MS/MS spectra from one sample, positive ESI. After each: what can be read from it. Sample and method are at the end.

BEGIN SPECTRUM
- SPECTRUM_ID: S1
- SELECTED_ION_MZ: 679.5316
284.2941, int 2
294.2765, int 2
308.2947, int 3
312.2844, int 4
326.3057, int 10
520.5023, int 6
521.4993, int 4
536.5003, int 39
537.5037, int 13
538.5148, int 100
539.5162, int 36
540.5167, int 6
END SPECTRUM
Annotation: Likely inorganic or metal-containing ion. A better scan would help confirm this. Estimated probability 0.78. Eluted at 9.2 min.

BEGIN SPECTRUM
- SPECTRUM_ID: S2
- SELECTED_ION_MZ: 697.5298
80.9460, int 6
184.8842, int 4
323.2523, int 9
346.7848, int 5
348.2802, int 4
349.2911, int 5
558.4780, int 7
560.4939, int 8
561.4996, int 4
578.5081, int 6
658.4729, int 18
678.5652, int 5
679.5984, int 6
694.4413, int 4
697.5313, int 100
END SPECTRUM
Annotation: Tentative composition C42H72NaO6+. The selected precursor is its M+2 isotope peak. Eluted at 9.5 min.

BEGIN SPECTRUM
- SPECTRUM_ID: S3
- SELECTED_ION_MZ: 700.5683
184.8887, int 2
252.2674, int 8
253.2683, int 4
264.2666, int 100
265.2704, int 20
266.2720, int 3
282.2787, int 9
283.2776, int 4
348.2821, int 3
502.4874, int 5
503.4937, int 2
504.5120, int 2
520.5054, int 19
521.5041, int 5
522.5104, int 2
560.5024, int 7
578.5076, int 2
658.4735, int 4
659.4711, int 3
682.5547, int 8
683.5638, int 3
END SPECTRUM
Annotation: Probably HexCer 34:1;O2, C40H77NO8, as [M+H]+. Estimated probability 0.80. Eluted at 9.6 min.
Peak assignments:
m/z 521.5041 C38H65+ (C2H13NO8 lost)
m/z 520.5054 C34H66NO2+ (C6H12O6 lost)
m/z 282.2787 C18H36NO+
m/z 264.2666 C18H34N+
m/z 252.2674 C17H34N+

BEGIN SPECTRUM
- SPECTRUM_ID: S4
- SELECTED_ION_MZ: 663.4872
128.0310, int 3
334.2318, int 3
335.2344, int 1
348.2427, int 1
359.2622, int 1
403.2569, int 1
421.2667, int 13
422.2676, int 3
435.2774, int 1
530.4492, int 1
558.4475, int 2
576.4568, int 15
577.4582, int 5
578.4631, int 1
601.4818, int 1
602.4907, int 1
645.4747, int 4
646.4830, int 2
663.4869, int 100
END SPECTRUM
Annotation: Tentatively Topostin D (D640), CCCCCCCCCCCCCC(CC(=O)NCC(=O)NC(CO)C(=O)O)OC(=O)CCCCCCCCCCCC(C)C or a related isomer (C36H68N2O7, [M+Na]+). Likely class: Carboxylic acids and derivatives. Estimated probability 0.53. Eluted at 9.7 min.
Peak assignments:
m/z 663.4869 C36H68N2NaO7+ (precursor)
m/z 576.4568 C33H63NNaO5+ (C3H5NO2 lost)
m/z 421.2667 C21H38N2NaO5+
m/z 403.2569 C21H36N2NaO4+
m/z 128.0310 C3H7NNaO3+
Ranked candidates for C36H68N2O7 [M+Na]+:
CC(C)CCCCCCCCCCCC(=O)OC(CCCCCCCCCCC(C)C)CC(=O)NCC(=O)NC(CO)C(=O)O: 0.30
Topostin D (D640), CCCCCCCCCCCCCC(CC(=O)NCC(=O)NC(CO)C(=O)O)OC(=O)CCCCCCCCCCCC(C)C: 0.11
NAGlySer 15:0/16:0, CCCCCCCCCCCCCCC(=O)OC(CCCCCCCC)CCCCCCC(=O)NCC(=O)NC(CO)C(=O)O: 0.04
CC(C)CCCCCCCCCCCC(CC(=O)NCC(=O)NC(CO)C(=O)O)OC(=O)CCCCCCCCCCC(C)C (in silico): 0.03
other: 0.52

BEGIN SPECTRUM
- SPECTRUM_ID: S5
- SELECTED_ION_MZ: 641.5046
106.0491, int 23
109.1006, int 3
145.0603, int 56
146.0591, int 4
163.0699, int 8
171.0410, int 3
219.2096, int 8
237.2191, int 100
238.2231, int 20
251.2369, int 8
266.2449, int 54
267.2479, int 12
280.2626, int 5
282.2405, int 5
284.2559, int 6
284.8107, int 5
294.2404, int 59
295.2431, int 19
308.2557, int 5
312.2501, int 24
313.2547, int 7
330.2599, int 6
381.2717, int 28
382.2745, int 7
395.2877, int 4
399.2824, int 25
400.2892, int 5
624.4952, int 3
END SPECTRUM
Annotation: Composition C36H69N2O7+; not identified further. Eluted at 9.7 min.

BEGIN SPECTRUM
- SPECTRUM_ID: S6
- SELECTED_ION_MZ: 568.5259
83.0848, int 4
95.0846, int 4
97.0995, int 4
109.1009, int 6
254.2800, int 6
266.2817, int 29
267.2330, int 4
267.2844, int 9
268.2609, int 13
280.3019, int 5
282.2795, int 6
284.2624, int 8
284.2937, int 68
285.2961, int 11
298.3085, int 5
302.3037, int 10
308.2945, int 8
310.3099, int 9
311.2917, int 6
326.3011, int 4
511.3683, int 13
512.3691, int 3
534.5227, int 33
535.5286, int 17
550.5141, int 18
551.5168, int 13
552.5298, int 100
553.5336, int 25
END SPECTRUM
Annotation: Composition C35H70NO4+; not identified further. A better scan would help confirm this. Eluted at 10.2 min.

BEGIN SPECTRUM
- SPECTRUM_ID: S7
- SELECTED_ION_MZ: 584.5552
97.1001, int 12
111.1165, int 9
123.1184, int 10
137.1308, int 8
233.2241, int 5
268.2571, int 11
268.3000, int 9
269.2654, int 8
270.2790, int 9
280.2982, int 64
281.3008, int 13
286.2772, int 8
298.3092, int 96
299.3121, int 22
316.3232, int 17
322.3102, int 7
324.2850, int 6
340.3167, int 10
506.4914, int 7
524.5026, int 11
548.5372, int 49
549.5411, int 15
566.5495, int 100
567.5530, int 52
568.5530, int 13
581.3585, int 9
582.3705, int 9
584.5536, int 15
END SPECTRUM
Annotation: By mass alone: 111.1165 C8H15+, 97.1001 C7H13+. Formula: undetermined. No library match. Eluted at 10.5 min.

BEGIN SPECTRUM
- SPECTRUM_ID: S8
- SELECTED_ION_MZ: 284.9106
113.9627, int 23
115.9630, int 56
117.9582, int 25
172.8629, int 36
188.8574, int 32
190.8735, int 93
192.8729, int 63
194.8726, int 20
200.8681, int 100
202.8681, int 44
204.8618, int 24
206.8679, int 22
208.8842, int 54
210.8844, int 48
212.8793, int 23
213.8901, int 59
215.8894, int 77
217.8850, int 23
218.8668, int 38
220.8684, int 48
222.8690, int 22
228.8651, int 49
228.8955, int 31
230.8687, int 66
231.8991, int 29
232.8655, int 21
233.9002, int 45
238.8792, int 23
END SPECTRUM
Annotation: Likely inorganic or metal-containing ion. Estimated probability 0.80. Eluted at 12.2 min.

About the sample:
Organism or sample type: Homo sapiens
Acquired on: maXis
Study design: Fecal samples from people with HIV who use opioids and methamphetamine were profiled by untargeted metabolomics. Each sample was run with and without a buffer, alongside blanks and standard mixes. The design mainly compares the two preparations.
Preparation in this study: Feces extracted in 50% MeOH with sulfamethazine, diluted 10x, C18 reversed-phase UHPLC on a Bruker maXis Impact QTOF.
Run details: treatment: no buffer; material: feces; method: C18 RP-UHPLC, Bruker maXis Impact; extract: 50% methanol; clinical group: HIV infection with opioid and methamphetamine addiction
Project: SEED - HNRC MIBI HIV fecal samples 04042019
Keywords: CMI, SEED, HIV, fecal, Human
